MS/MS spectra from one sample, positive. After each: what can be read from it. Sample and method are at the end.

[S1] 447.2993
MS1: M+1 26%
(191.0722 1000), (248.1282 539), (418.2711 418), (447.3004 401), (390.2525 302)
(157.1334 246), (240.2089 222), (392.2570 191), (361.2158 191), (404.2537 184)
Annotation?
Tentative formulas, best first: C24H39N4O4+ (80% of fragment height). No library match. RT = 124 s

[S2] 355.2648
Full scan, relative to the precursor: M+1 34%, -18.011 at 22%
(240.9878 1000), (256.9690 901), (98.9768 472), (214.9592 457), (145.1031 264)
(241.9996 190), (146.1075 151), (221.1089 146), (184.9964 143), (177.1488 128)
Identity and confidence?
Best ion formula, uncertain: C24H35O2+. A better scan would help confirm this. Some main peaks are unassigned, so the spectrum may be mixed. RT = 124 s

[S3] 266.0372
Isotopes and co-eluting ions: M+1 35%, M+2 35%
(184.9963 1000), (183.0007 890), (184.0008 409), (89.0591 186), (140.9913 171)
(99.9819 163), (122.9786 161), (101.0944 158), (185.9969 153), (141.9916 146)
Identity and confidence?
No confident formula. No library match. RT = 125 s

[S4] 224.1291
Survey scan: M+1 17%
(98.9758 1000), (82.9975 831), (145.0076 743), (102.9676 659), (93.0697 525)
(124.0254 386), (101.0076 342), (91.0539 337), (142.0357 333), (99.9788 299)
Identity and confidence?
Best ion formula, uncertain: C12H18NO3+. Some main peaks are unassigned, so the spectrum may be mixed. RT = 125 s

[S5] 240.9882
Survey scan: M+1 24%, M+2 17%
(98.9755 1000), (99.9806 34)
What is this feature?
Reads as inorganic or metal-containing ion. (p = 0.80). RT = 126 s

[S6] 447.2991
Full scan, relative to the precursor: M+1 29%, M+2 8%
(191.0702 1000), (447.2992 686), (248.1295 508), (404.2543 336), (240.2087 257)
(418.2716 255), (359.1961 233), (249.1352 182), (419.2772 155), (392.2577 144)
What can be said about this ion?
Tentative formulas, best first: C24H39N4O4+ (76% of fragment height). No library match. RT = 126 s

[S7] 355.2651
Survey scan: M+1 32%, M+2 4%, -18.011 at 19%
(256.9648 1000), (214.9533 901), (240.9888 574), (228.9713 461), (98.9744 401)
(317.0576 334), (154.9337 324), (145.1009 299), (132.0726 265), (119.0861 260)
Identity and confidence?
Best ion formula, uncertain: C24H35O2+. A better scan would help confirm this. Some main peaks are unassigned, so the spectrum may be mixed. RT = 126 s

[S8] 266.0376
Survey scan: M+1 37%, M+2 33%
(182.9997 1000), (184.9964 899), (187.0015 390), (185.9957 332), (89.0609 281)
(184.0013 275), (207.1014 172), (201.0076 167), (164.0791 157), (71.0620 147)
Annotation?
No confident formula. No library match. RT = 126 s

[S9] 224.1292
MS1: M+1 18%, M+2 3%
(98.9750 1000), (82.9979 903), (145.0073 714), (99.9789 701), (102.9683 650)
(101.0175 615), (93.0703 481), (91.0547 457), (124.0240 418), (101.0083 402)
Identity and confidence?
Best ion formula, uncertain: C12H18NO3+. Some main peaks are unassigned, so the spectrum may be mixed. RT = 127 s

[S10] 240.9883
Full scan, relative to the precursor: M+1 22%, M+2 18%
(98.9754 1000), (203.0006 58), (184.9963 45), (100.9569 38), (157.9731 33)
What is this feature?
Reads as inorganic or metal-containing ion. (p = 0.80). RT = 127 s

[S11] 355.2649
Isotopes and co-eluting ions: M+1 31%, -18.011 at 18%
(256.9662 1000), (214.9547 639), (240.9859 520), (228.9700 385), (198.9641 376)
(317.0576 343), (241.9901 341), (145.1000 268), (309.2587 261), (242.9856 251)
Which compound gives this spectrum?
Best ion formula, uncertain: C24H35O2+. A better scan would help confirm this. Some main peaks are unassigned, so the spectrum may be mixed. RT = 128 s

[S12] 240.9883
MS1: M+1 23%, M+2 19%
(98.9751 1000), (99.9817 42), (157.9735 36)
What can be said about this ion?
Reads as inorganic or metal-containing ion. (p = 0.80). RT = 129 s

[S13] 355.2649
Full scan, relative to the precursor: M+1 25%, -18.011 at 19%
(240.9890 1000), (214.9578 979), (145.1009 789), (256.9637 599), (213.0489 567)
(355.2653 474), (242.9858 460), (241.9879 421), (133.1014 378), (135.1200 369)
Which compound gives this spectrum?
Best ion formula, uncertain: C24H35O2+. Some main peaks are unassigned, so the spectrum may be mixed. RT = 129 s

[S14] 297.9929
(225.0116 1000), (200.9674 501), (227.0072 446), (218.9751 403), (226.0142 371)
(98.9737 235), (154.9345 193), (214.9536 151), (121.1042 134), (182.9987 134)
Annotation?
No confident formula. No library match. RT = 129 s

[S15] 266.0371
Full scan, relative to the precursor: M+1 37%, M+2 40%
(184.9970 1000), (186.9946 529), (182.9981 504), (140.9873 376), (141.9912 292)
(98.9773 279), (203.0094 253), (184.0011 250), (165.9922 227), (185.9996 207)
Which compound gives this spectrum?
No confident formula. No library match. RT = 130 s

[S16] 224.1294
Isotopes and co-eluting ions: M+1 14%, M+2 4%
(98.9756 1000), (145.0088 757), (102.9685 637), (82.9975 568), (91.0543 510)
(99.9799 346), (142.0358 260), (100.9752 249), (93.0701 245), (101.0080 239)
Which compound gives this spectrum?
Best ion formula, uncertain: C12H18NO3+. Some main peaks are unassigned, so the spectrum may be mixed. RT = 130 s

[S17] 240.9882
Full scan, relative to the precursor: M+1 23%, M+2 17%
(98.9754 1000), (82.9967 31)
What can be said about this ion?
Reads as inorganic or metal-containing ion. (p = 0.80). RT = 131 s

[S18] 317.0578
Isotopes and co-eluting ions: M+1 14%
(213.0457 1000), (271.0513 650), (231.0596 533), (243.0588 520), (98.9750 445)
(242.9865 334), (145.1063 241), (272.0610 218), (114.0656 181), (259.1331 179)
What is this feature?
Precursor loses CH2O2 to 271.0513. By mass alone: 114.0656 C4H8N3O+. No confident formula. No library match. RT = 131 s

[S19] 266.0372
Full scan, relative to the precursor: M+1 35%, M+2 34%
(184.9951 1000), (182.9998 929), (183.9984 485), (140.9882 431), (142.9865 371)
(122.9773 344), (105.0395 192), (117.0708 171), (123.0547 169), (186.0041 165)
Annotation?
No confident formula. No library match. RT = 131 s

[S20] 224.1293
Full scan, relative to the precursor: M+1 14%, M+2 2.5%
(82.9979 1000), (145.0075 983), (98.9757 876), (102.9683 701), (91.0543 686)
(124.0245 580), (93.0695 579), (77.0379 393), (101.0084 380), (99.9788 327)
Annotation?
Best ion formula, uncertain: C12H18NO3+. Some main peaks are unassigned, so the spectrum may be mixed. RT = 131 s

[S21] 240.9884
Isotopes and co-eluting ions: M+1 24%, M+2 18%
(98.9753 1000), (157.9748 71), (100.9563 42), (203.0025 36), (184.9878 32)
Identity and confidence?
Reads as inorganic or metal-containing ion. (p = 0.80). RT = 132 s

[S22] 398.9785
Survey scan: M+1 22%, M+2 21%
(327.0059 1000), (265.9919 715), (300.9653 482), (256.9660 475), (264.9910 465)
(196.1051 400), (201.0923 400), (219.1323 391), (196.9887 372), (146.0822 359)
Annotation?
By mass alone: 146.0822 C6H12NO3+. No confident formula. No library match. RT = 132 s

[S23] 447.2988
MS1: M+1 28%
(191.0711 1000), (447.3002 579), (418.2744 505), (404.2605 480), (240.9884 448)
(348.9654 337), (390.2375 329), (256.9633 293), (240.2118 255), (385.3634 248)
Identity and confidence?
No confident formula. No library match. RT = 132 s

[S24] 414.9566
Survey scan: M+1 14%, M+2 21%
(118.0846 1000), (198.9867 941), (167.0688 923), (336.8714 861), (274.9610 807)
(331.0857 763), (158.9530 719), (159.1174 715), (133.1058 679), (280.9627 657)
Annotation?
By mass alone: 159.1174 C12H15+. No confident formula. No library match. RT = 133 s

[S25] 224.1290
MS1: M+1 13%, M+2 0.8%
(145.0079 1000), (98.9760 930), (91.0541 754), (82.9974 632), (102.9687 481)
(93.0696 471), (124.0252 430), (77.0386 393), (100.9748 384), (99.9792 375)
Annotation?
Best ion formula, uncertain: C12H18NO3+. Some main peaks are unassigned, so the spectrum may be mixed. RT = 133 s

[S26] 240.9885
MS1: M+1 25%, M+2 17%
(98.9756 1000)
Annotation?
Reads as inorganic or metal-containing ion. (p = 0.80). RT = 134 s

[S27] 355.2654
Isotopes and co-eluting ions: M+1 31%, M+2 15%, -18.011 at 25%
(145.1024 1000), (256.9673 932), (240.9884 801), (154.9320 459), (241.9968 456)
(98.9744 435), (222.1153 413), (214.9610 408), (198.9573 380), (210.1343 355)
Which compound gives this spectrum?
Best ion formula, uncertain: C24H35O2+. Some main peaks are unassigned, so the spectrum may be mixed. RT = 134 s

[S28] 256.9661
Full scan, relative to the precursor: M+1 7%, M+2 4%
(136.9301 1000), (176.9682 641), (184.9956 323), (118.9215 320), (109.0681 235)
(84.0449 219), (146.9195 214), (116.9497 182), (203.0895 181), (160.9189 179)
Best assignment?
No confident formula. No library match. RT = 134 s

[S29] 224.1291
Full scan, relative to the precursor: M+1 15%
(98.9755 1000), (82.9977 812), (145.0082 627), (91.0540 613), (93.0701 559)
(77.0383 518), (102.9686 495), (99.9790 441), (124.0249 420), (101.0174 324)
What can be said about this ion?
Best ion formula, uncertain: C12H18NO3+. Some main peaks are unassigned, so the spectrum may be mixed. RT = 135 s

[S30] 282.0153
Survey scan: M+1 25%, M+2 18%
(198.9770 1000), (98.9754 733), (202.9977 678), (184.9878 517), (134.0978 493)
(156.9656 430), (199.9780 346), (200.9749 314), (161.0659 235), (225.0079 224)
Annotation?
No confident formula. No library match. RT = 135 s

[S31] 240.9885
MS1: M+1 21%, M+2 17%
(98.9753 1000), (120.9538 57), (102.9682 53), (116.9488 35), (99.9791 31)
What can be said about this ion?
Reads as inorganic or metal-containing ion. (p = 0.80). RT = 135 s

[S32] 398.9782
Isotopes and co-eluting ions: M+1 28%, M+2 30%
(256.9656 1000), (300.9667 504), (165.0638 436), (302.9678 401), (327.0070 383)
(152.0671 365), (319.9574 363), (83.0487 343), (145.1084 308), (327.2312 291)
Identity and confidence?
By mass alone: 145.1084 C5H13N4O+. No confident formula. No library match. RT = 136 s

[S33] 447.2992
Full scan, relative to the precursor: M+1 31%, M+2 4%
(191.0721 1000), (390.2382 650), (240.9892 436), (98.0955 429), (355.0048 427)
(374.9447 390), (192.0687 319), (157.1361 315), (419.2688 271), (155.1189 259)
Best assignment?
Precursor loses C2H4 to 419.2688. By mass alone: 155.1189 C8H15N2O+. No confident formula. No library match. RT = 136 s

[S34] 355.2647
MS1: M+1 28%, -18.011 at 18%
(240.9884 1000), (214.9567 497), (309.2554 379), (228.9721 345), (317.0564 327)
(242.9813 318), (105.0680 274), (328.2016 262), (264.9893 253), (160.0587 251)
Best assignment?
Best ion formula, uncertain: C24H35O2+. A better scan would help confirm this. Some main peaks are unassigned, so the spectrum may be mixed. RT = 136 s

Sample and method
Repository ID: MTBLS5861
